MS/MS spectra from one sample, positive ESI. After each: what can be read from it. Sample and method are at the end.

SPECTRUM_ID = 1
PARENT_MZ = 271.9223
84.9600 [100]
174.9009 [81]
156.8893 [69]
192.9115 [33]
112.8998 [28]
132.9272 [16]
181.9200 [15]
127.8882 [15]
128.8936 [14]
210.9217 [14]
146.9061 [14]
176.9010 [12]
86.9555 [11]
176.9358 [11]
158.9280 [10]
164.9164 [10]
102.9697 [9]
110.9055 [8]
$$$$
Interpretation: Reads as inorganic or metal-containing ion. Retention 12.2 min.

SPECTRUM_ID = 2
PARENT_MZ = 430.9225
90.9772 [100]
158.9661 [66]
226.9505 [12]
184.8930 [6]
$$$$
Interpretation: Reads as inorganic or metal-containing ion. Retention 12.0 min.

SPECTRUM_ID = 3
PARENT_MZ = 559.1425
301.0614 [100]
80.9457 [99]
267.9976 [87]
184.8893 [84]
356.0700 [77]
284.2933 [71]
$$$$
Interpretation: Best ion formula, uncertain: C25H28NaO13+. Retention 8.4 min.

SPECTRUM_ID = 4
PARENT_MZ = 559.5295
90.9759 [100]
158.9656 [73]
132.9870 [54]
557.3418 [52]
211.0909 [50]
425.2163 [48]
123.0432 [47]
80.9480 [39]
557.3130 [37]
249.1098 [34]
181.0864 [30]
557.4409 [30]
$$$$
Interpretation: Reads as inorganic or metal-containing ion. This scan alone may not settle the call. Retention 11.4 min.

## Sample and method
Sample origin: Homo sapiens
Acquired on: maXis
Preparation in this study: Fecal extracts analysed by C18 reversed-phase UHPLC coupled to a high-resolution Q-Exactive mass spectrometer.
Run details: clinical group: healthy; material: feces
Study: IBD Severity Part 2 Human Samples
